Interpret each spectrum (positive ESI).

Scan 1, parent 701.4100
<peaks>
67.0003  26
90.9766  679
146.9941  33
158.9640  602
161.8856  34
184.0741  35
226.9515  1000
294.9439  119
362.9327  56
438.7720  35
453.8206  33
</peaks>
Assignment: Tentative composition C42H63KO4P+. This ion alone may not settle the call. Some main peaks are unassigned, so the spectrum may be mixed. Retention 7.3 min.

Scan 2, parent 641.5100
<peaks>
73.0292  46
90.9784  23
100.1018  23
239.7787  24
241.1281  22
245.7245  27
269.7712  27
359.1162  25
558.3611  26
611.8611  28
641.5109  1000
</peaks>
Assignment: Tentative composition C39H70NaO5+. This ion alone may not settle the call. Retention 7.5 min.

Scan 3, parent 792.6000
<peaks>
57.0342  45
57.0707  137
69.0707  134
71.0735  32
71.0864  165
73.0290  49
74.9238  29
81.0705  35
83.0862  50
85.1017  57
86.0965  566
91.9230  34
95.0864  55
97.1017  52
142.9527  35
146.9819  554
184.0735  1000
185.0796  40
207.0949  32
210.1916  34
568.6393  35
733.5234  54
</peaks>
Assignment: Tentative composition C45H83N3O6P+. This ion alone may not settle the call. Estimated probability 0.76. Retention 7.5 min.
Fragment ions: 57.0342 = C3H5O+ | 57.0707 = C4H9+ | 69.0707 = C5H9+ | 71.0864 = C5H11+ | 73.0290 = C3H5O2+ | 83.0862 = C6H11+ | 85.1017 = C6H13+ | 86.0965 = C5H12N+ | 95.0864 = C7H11+ | 97.1017 = C7H13+ | 184.0735 = C5H15NO4P+ | 733.5234 = C42H74N2O6P+ (loss of C3H9N)

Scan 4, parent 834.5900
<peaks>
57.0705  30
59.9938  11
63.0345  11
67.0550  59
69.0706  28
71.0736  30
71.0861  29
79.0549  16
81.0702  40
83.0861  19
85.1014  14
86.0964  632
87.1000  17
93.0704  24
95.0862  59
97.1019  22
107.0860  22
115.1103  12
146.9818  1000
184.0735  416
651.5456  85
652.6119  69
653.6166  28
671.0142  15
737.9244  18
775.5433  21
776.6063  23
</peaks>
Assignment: Likely formula C46H86NO8P ([M+Na]+, ion C46H86NNaO8P+). Class: Glycerophospholipids. Estimated probability 0.81. Retention 7.5 min.
Fragment ions: 67.0550 = C5H7+ | 86.0964 = C5H12N+ | 95.0862 = C7H11+ | 146.9818 = C2H5NaO4P+

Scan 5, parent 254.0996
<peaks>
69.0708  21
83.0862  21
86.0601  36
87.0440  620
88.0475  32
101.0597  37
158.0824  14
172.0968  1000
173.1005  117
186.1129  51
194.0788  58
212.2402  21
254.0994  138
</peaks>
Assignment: Tentatively 2-[acetyl(2-acetyloxyethyl)amino]ethyl acetate, CC(=O)OCCN(CCOC(C)=O)C(C)=O (C10H17NO5, [M+Na]+). Class: Carboxylic acids and derivatives. Estimated probability 0.65. Retention 7.6 min.
Chance of each structure for C10H17NO5 [M+Na]+: 2-[acetyl(2-acetyloxyethyl)amino]ethyl acetate, CC(=O)OCCN(CCOC(C)=O)C(C)=O 0.65 | not listed 0.35
Fragment ions: 87.0440 = C4H7O2+ | 172.0968 = C8H14NO3+ (loss of C2H3NaO2) | 186.1129 = C9H16NO3+ (loss of CHNaO2) | 194.0788 = C8H13NNaO3+ (loss of C2H4O2) | 254.0994 = C10H17NNaO5+ (precursor)

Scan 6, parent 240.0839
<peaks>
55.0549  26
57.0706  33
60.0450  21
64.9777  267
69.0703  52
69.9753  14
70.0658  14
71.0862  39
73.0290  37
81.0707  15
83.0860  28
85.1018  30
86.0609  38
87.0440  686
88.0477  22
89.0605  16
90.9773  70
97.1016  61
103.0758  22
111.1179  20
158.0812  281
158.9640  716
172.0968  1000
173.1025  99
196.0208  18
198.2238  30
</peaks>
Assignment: By mass alone: 87.0440 C4H7O2+, 69.0703 C5H9+. Retention 7.6 min.

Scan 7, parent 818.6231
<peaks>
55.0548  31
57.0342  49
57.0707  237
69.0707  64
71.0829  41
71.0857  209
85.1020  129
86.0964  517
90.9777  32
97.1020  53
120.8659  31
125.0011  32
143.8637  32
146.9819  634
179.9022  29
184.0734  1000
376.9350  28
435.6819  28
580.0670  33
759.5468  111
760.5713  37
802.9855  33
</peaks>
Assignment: Losses from the precursor: C3H9N to 759.5468. By mass alone: 97.1020 C7H13+, 86.0964 C5H12N+, 85.1020 C6H13+, 71.0857 C5H11+, 69.0707 C5H9+, 57.0707 C4H9+. Retention 7.6 min.

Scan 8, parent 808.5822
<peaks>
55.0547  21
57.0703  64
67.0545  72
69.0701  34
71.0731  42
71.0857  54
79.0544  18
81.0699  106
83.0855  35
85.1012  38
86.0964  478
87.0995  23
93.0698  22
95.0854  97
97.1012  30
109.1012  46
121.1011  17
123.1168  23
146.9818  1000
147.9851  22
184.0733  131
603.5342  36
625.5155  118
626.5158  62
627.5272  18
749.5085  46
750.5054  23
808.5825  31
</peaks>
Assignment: Tentative composition C44H84NNaO8P+. Class: Glycerophospholipids. Estimated probability 0.77. Retention 7.6 min.
Fragment ions: 57.0703 = C4H9+ | 67.0545 = C5H7+ | 71.0857 = C5H11+ | 81.0699 = C6H9+ | 86.0964 = C5H12N+ | 95.0854 = C7H11+ | 109.1012 = C8H13+ | 146.9818 = C2H5NaO4P+ | 749.5085 = C41H75NaO8P+ (loss of C3H9N) | 808.5825 = C44H84NNaO8P+ (precursor)

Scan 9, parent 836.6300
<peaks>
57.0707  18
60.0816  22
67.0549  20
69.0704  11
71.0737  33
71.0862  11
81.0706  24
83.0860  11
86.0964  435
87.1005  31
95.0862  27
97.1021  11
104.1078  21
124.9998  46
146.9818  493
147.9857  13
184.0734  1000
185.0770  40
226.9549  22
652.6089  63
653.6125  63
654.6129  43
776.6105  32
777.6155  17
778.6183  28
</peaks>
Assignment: Tentative composition C47H92KNO6P+. This ion alone may not settle the call. Estimated probability 0.55. Retention 7.6 min.
Fragment ions: 86.0964 = C5H12N+

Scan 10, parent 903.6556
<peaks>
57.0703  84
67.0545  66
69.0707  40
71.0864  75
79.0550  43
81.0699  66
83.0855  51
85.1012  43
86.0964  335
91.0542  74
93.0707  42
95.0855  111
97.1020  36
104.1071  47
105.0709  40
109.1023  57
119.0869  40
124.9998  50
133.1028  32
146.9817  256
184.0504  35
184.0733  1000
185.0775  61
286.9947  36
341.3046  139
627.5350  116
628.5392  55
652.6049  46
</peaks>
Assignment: By mass alone: 95.0855 C7H11+, 91.0542 C7H7+, 86.0964 C5H12N+, 83.0855 C6H11+, 81.0699 C6H9+, 71.0864 C5H11+, 67.0545 C5H7+, 57.0703 C4H9+. Retention 7.7 min.

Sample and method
Source: Homo sapiens
MS platform: Q Exactive
Preparation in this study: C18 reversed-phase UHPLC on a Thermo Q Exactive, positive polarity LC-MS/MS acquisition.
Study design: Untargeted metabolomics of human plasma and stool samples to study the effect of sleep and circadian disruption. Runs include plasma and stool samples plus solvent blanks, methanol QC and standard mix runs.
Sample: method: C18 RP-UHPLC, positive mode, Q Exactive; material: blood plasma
Dataset: ONR HumanStudy
